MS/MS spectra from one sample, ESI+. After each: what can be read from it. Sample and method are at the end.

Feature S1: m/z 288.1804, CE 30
50.9359|17;
88.0754|56 = C4H10NO+;
106.0862|100 = C4H12NO2+;
227.2009|28
Result: The ion is C14H26NO5+. A better scan would help confirm this. The spectrum may be mixed. Elutes at 0.3 min.

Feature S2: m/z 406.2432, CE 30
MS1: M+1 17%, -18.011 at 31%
88.1119|100;
97.0646|57 = C6H9O+;
99.0438|46 = C5H7O2+;
101.0594|24 = C5H9O2+;
102.1275|23;
111.0801|22 = C7H11O+;
113.0596|28 = C6H9O2+;
115.0750|29 = C6H11O2+;
123.0801|36 = C8H11O+;
169.0856|41 = C9H13O3+
Result: Tentative composition C19H36NO8+. Elutes at 0.3 min.

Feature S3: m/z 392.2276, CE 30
65.9088|37;
88.1120|100;
97.0648|85 = C6H9O+;
99.0437|45 = C5H7O2+;
101.0594|76 = C5H9O2+;
113.0600|92 = C6H9O2+;
115.0758|44 = C6H11O2+;
149.0229|64 = C8H5O3+;
150.0290|37
Result: The ion is C18H34NO8+. A better scan would help confirm this. The spectrum may be mixed. Elutes at 0.3 min.

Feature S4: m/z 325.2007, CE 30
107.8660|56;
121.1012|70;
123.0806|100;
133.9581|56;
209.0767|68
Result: Tentative composition C18H29O5+. A better scan would help confirm this. The spectrum may be mixed. Elutes at 0.3 min.

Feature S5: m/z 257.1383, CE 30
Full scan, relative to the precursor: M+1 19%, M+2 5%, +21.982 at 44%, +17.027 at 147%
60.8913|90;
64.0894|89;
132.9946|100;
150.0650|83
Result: Tentative composition C13H21O5+. This ion alone may not settle the call. Much of the strong signal is not assigned to this ion. Elutes at 0.3 min.

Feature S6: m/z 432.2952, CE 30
88.1119|100 = C5H14N+;
97.0652|17 = C6H9O+;
115.0759|17 = C6H11O2+;
191.1629|17 = C10H23O3+;
276.1450|18
Result: Tentative composition C22H42NO7+. A better scan would help confirm this. The spectrum may be mixed. Elutes at 0.3 min.

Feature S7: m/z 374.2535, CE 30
74.0965|56 = C4H12N+;
88.1119|100 = C5H14N+;
169.0860|46 = C9H13O3+;
345.9104|42
Result: Tentative composition C19H36NO6+. A better scan would help confirm this. The spectrum may be mixed. Elutes at 0.3 min.

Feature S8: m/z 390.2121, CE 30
74.0964|63;
88.1117|100;
97.0640|83 = C6H9O+;
99.9459|62;
169.0861|68 = C9H13O3+;
229.1039|65
Result: Tentative composition C18H32NO8+. The spectrum may be mixed. Elutes at 0.3 min.

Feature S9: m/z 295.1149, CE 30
123.0806|19 = C8H11O+;
170.0043|17;
295.1151|100 = C13H20NaO6+ precursor
Result: Ion C13H20NaO6+, likely [M+Na]+ of C13H20O6; structure open. This ion alone may not settle the call. The spectrum may be mixed. Elutes at 0.3 min.

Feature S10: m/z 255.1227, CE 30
73.8854|33;
97.0648|34 = C6H9O+;
111.0441|100 = C6H7O2+;
121.1010|36 = C9H13+;
123.0810|46 = C8H11O+;
191.1062|38 = C12H15O2+ (CH2O2 + H2O lost);
195.1382|42
Result: Ion C13H19O5+, likely [M+H]+ of C13H18O5; structure open. A better scan would help confirm this. The spectrum may be mixed. Elutes at 0.3 min.

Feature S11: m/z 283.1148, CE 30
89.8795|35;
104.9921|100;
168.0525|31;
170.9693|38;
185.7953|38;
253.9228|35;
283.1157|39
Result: Tentative composition C12H20NaO6+. This ion alone may not settle the call. Much of the strong signal is not assigned to this ion. The spectrum may be mixed. Elutes at 0.3 min.

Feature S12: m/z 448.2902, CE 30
50.9280|17;
85.9844|14;
88.1118|100 = C5H14N+;
97.0644|23 = C6H9O+;
99.0438|18 = C5H7O2+;
123.0810|25 = C8H11O+;
396.1581|17
Result: Tentative composition C22H42NO8+. The spectrum may be mixed. Elutes at 0.3 min.

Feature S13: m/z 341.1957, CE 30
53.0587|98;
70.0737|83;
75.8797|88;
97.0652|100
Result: Tentative composition C18H29O6+. A better scan would help confirm this. The spectrum may be mixed. Elutes at 0.3 min.

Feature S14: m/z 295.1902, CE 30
65.9643|78;
107.0855|90 = C8H11+;
123.0802|100 = C8H11O+
Result: Tentative composition C17H27O4+. The spectrum may be mixed. Elutes at 0.3 min.
Chance of each structure for C17H26O4 [M+H]+: 0.25 C=CCCCOC1CC2C(=O)CC(C)(C)CC12OC(C)=O | 0.04 CCC1(OC(=O)CC2=CCCC2(CC)OC=O)CCCC1 | 0.71 something else

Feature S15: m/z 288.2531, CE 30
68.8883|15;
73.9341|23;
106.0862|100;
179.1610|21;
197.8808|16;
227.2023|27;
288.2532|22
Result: Tentatively Lauryl diethanolamide, CCCCCCCCCCCC(=O)N(CCO)CCO or a related isomer (C16H33NO3, [M+H]+). The spectrum may be mixed. Elutes at 0.3 min.

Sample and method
Instrument: Thermo Orbitrap ID-X Tribrid
Run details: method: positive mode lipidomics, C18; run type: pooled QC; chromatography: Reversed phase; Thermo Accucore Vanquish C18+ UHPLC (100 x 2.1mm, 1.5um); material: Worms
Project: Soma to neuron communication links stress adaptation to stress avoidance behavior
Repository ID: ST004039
